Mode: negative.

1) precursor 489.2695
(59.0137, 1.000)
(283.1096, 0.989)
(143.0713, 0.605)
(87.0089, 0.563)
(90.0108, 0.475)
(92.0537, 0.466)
Ion formula probably C24H41O10-. Another ion of the same compound would help confirm this. Estimated probability 0.66. The spectrum may be mixed. Retention time: 3.0 min. Collision energy 30.
Peak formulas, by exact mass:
59.0137 C2H3O2-
87.0089 C3H3O3-
143.0713 C7H11O3-

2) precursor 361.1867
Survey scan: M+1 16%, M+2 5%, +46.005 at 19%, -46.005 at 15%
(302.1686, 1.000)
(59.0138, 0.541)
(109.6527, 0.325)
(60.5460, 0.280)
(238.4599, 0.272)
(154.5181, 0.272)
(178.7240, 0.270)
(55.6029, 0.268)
Ion formula probably C17H29O8-. Another ion of the same compound would help confirm this. Much of the strong signal is not assigned to this ion. Retention time: 3.0 min. Collision energy 30.

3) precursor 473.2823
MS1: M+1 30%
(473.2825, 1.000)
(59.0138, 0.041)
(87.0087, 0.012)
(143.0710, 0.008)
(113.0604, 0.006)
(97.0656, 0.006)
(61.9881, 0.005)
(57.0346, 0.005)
No formula scored well. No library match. Retention time: 3.1 min. Collision energy 30.

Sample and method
Acquired on: Thermo Orbitrap ID-X Tribrid
Run type: pooled QC
Method: negative mode lipidomics, C18
This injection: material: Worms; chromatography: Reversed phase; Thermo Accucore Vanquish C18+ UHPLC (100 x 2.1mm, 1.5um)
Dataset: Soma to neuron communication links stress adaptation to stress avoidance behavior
